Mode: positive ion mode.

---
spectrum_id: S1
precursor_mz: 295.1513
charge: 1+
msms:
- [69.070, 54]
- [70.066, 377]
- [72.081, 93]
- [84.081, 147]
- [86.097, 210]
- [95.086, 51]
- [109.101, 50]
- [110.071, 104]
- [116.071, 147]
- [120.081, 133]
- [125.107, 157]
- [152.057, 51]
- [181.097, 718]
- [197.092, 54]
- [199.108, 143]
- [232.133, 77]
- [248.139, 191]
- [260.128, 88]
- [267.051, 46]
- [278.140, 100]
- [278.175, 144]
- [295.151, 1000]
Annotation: Ion formula probably C11H23N2O7+. This spectrum alone may not be enough to confirm it. Confidence 0.72. Elutes at 164 s.

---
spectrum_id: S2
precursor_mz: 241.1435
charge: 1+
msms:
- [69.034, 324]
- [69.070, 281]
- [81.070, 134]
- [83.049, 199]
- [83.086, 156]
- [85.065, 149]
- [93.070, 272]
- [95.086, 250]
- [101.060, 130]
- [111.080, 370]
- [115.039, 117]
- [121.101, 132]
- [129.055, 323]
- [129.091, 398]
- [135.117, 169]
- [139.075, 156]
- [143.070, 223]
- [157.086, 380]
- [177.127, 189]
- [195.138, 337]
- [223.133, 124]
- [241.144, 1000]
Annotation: Neutral losses: H2O to 223.133, CH2O2 to 195.138, CH2O2 + H2O to 177.127, C6H10O4 to 95.086. Small ions: 135.117 C10H15+, 121.101 C9H13+, 115.039 C5H7O3+, 95.086 C7H11+, 93.070 C7H9+, 83.086 C6H11+, 81.070 C6H9+, 69.070 C5H9+. Elutes at 158 s.

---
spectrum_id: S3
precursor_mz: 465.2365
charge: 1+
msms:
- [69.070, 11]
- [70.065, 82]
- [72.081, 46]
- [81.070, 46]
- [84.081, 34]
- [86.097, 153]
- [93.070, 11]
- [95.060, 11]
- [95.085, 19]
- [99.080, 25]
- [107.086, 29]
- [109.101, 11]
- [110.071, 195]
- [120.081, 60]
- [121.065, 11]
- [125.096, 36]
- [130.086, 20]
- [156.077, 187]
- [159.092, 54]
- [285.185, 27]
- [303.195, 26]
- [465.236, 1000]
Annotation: Ion C25H34N2NaO5+, likely [M+Na]+ of C25H34N2O5; structure open. This ion alone may not settle the call. Confidence 0.75. Elutes at 168 s.

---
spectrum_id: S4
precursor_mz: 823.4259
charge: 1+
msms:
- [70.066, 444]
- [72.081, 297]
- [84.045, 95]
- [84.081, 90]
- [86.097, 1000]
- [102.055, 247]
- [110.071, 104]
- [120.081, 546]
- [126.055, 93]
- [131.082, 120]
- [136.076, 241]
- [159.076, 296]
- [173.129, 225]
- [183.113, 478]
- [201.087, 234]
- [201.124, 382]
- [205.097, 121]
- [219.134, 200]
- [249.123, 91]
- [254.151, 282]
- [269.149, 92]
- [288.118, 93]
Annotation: Main product ions: 201.124 C9H17N2O3+, 183.113 C9H15N2O2+, 120.081 C8H10N+, 86.097 C5H12N+, 72.081 C4H10N+, 70.066 C4H8N+. Ion formula probably C37H59N8O13+. Confidence 0.78. Elutes at 166 s.

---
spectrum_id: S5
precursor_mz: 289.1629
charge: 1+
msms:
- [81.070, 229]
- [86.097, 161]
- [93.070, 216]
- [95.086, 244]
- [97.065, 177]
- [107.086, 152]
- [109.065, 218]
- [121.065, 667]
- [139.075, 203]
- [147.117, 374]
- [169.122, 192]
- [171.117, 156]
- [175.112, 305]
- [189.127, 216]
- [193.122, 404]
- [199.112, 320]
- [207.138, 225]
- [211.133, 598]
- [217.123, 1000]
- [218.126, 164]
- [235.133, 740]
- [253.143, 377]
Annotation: Neutral losses: 2 H2O to 253.143, 3 H2O to 235.133. Small ions: 171.117 C13H15+, 147.117 C11H15+, 107.086 C8H11+, 95.086 C7H11+, 93.070 C7H9+, 86.097 C5H12N+, 81.070 C6H9+. Often a marker: 86.097 (leucine or isoleucine immonium); isomers are possible. Elutes at 164 s.

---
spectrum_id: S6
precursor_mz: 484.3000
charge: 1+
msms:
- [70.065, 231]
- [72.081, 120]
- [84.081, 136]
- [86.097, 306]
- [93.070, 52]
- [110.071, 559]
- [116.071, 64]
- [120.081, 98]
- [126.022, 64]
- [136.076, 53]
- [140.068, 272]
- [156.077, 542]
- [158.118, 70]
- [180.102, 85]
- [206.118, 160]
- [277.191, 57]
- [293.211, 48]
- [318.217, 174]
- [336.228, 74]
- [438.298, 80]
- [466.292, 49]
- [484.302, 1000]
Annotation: Ion C24H42N3O7+, likely [M+H]+ of C24H41N3O7; structure open. Likely class: Carboxylic acids and derivatives. A better scan would help confirm this. Confidence 0.75. Elutes at 169 s.

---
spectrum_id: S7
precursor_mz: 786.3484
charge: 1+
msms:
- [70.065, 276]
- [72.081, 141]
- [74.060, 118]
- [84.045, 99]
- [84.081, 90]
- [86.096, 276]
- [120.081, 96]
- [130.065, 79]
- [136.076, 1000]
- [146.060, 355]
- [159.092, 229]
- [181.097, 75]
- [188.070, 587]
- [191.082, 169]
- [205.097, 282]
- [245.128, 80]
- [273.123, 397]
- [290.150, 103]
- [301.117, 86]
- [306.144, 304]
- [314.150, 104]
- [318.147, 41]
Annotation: Small ions: 130.065 C9H8N+, 120.081 C8H10N+, 86.096 C5H12N+, 84.081 C5H10N+, 84.045 C4H6NO+, 74.060 C3H8NO+, 72.081 C4H10N+, 70.065 C4H8N+. Often a marker: 86.096 (leucine or isoleucine immonium), 70.065 (proline immonium); isomers are possible. Elutes at 160 s.

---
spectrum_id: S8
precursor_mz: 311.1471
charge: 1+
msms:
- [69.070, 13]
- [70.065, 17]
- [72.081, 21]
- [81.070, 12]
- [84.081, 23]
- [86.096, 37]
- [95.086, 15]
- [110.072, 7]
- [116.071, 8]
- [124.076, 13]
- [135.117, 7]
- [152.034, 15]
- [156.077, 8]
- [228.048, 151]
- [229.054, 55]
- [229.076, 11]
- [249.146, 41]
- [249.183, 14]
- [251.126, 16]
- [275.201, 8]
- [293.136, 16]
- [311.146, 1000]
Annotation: Neutral losses: H2O to 293.136, C2H4O2 to 251.126. Small ions: 116.071 C5H10NO2+, 95.086 C7H11+, 86.096 C5H12N+, 84.081 C5H10N+, 81.070 C6H9+, 72.081 C4H10N+, 70.065 C4H8N+, 69.070 C5H9+. Often a marker: 86.096 (leucine or isoleucine immonium), 84.081 (lysine or pipecolate immonium); isomers are possible. Elutes at 163 s.

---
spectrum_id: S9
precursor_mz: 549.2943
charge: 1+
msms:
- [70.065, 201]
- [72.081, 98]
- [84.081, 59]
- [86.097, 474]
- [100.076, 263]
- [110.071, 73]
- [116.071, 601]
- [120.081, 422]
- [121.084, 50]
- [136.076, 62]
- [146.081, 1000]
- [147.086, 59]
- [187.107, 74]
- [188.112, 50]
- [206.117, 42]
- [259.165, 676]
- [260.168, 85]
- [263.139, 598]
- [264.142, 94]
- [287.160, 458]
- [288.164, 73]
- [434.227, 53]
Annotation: Ion C27H41N4O8+, likely [M+H]+ of C27H40N4O8; structure open. Confidence 0.72. Elutes at 161 s.

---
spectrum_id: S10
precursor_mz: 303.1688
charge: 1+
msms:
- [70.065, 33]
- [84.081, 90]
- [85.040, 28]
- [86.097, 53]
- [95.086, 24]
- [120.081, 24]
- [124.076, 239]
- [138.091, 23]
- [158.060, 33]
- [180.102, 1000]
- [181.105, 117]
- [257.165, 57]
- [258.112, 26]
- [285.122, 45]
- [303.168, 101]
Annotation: Main product ions: 180.102 C10H14NO2+, 124.076 C7H10NO+, 84.081 C5H10N+. Ion formula probably C17H23N2O3+. Confidence 0.53. Elutes at 161 s.

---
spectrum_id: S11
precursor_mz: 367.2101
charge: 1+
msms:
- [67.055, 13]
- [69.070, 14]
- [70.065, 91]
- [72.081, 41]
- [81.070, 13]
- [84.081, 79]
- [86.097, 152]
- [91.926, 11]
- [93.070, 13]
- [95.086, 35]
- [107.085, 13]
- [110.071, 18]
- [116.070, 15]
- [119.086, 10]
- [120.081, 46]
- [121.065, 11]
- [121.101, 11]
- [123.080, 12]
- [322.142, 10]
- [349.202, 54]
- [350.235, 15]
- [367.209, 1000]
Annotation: Small ions: 120.081 C8H10N+, 116.070 C5H10NO2+, 95.086 C7H11+, 86.097 C5H12N+, 84.081 C5H10N+, 72.081 C4H10N+, 70.065 C4H8N+, 69.070 C5H9+. Often a marker: 120.081 (phenylalanine immonium), 86.097 (leucine or isoleucine immonium), 84.081 (lysine or pipecolate immonium); isomers are possible. Elutes at 167 s.

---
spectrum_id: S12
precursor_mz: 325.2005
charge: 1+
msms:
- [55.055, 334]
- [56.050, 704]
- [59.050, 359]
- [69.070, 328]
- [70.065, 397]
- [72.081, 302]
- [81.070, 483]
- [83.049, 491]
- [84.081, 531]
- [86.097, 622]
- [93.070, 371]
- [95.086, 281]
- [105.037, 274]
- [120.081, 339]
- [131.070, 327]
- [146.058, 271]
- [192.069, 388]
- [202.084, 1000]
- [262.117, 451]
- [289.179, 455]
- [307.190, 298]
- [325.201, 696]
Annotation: Neutral losses: H2O to 307.190, 2 H2O to 289.179. Small ions: 120.081 C8H10N+, 93.070 C7H9+, 86.097 C5H12N+, 84.081 C5H10N+, 81.070 C6H9+, 70.065 C4H8N+, 59.050 C3H7O+, 56.050 C3H6N+. Often a marker: 120.081 (phenylalanine immonium), 86.097 (leucine or isoleucine immonium), 84.081 (lysine or pipecolate immonium); isomers are possible. Elutes at 160 s.

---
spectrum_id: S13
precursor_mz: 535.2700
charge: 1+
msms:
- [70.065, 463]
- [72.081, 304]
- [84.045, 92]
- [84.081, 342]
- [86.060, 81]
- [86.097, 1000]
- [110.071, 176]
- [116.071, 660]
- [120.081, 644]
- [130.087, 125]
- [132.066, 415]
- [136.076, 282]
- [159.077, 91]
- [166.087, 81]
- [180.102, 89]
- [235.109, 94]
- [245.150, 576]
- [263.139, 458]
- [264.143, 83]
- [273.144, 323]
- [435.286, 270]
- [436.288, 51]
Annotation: Small ions: 132.066 C5H10NO3+, 120.081 C8H10N+, 116.071 C5H10NO2+, 86.097 C5H12N+, 84.081 C5H10N+, 84.045 C4H6NO+, 72.081 C4H10N+, 70.065 C4H8N+. Often a marker: 120.081 (phenylalanine immonium), 86.097 (leucine or isoleucine immonium), 84.081 (lysine or pipecolate immonium); isomers are possible. Elutes at 160 s.

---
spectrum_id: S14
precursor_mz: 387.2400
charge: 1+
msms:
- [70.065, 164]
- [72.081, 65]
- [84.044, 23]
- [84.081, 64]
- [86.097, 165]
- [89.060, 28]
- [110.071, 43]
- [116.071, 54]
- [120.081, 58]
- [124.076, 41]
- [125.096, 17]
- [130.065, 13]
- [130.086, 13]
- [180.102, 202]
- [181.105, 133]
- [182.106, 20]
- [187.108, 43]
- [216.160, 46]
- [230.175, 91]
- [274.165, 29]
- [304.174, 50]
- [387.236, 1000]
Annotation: Small ions: 120.081 C8H10N+, 116.071 C5H10NO2+, 89.060 C4H9O2+, 86.097 C5H12N+, 84.081 C5H10N+, 84.044 C4H6NO+, 72.081 C4H10N+, 70.065 C4H8N+. Often a marker: 120.081 (phenylalanine immonium), 86.097 (leucine or isoleucine immonium), 84.081 (lysine or pipecolate immonium); isomers are possible. Elutes at 164 s.

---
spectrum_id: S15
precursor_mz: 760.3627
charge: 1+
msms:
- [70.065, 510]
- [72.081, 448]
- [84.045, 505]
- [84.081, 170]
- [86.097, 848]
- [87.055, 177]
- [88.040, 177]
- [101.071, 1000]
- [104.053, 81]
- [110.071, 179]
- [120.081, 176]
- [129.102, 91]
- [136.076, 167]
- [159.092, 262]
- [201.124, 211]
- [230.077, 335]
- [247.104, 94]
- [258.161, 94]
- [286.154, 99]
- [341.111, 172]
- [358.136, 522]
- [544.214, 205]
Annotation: Small ions: 120.081 C8H10N+, 101.071 C4H9N2O+, 88.040 C3H6NO2+, 87.055 C3H7N2O+, 86.097 C5H12N+, 84.045 C4H6NO+, 72.081 C4H10N+, 70.065 C4H8N+. Often a marker: 120.081 (phenylalanine immonium), 86.097 (leucine or isoleucine immonium), 84.045 (glutamate or glutamine fragment); isomers are possible. Elutes at 158 s.

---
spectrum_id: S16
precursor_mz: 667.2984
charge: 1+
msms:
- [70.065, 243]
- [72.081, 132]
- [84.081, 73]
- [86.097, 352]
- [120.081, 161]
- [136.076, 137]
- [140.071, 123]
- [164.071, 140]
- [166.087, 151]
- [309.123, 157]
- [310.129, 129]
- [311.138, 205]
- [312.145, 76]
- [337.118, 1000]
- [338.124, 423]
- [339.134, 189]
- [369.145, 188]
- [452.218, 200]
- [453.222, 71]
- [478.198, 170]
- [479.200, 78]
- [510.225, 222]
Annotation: Ion formula probably C34H43N4O10+. Confidence 0.72. Elutes at 160 s.

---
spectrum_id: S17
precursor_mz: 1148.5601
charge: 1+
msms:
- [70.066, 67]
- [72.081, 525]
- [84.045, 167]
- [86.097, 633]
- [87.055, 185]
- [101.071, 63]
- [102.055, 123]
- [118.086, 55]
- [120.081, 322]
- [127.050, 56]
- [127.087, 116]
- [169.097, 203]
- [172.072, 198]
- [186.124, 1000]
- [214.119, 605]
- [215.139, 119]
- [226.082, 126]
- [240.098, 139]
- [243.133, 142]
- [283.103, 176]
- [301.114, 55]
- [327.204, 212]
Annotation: Small ions: 120.081 C8H10N+, 102.055 C4H8NO2+, 101.071 C4H9N2O+, 87.055 C3H7N2O+, 86.097 C5H12N+, 84.045 C4H6NO+, 72.081 C4H10N+, 70.066 C4H8N+. Often a marker: 120.081 (phenylalanine immonium), 86.097 (leucine or isoleucine immonium), 84.045 (glutamate or glutamine fragment); isomers are possible. Elutes at 159 s.

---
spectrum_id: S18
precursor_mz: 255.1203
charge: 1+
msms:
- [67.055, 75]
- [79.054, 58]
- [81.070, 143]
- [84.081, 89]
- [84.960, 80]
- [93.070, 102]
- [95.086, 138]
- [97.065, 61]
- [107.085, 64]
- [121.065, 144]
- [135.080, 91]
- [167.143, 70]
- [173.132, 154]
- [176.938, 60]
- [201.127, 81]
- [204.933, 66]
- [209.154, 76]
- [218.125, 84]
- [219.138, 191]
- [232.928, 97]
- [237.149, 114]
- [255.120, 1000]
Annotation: Small ions: 95.086 C7H11+, 93.070 C7H9+, 84.081 C5H10N+, 81.070 C6H9+, 79.054 C6H7+, 67.055 C5H7+. Often a marker: 84.081 (lysine or pipecolate immonium); isomers are possible. Elutes at 162 s.

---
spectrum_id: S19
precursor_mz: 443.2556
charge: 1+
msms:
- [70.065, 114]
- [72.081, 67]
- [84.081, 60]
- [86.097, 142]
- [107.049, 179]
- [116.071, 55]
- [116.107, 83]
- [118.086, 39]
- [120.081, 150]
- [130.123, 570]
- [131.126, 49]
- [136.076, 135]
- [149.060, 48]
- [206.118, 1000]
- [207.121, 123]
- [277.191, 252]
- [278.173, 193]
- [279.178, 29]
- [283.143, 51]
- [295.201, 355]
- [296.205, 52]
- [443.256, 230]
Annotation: Ion C25H35N2O5+, likely [M+H]+ of C25H34N2O5; structure open. Confidence 0.80. Elutes at 167 s.
Candidates for C25H34N2O5 [M+H]+, with the chance of each: O=C(CCc1ccc(O)cc1)NCCCN(CCCCO)C(=O)CCc1ccc(O)cc1 (in silico): 0.18; other: 0.82

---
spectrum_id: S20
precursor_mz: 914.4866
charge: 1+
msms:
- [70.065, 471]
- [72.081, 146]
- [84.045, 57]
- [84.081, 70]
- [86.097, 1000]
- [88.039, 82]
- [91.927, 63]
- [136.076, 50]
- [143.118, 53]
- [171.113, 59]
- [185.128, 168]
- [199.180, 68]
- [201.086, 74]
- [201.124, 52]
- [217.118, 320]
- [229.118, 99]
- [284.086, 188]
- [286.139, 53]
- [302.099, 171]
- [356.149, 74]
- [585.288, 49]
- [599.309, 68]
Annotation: Fragment formulas: 185.128 C9H17N2O2+, 86.097 C5H12N+, 72.081 C4H10N+, 70.065 C4H8N+. Ion formula probably C40H68N9O15+. Confidence 0.78. Elutes at 159 s.

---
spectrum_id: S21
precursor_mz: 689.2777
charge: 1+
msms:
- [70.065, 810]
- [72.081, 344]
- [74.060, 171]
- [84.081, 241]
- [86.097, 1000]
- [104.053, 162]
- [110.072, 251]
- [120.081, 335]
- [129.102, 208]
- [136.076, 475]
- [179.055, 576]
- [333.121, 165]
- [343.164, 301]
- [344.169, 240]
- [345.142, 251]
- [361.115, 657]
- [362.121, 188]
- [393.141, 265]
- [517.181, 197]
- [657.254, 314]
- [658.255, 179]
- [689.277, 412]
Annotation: Ion formula probably C34H42N4NaO10+. Confidence 0.52. Elutes at 160 s.

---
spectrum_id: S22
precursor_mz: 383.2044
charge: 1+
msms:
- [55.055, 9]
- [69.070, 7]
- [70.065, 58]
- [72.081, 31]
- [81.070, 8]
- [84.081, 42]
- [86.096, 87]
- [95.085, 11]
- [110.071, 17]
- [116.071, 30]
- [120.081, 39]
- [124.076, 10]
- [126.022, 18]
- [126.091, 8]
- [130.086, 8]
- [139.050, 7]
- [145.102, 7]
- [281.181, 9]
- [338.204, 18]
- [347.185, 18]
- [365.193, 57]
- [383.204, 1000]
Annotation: Tentative formulas, best first: C16H27N6O5+ (100% of fragment height). Neutral losses: H2O to 365.193, 2 H2O to 347.185. Small ions: 120.081 C8H10N+, 116.071 C5H10NO2+, 95.085 C7H11+, 86.096 C5H12N+, 84.081 C5H10N+, 72.081 C4H10N+, 70.065 C4H8N+, 55.055 C4H7+. Often a marker: 120.081 (phenylalanine immonium), 86.096 (leucine or isoleucine immonium), 84.081 (lysine or pipecolate immonium); isomers are possible. Elutes at 165 s.

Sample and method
Source: Mus musculus
MS platform: Q Exactive
Preparation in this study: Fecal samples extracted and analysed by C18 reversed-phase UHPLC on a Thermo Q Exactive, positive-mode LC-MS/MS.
Sample metadata: time: day 4 of sleep disruption; latitude and longitude as deposited: 42.06 N, 87.67 W; material: feces; treatment: sleep disruption; method: C18 RP UHPLC, Q Exactive, positive mode; strain: C57BL/6N; medium: regular chow diet
Title: ONR MouseStudy
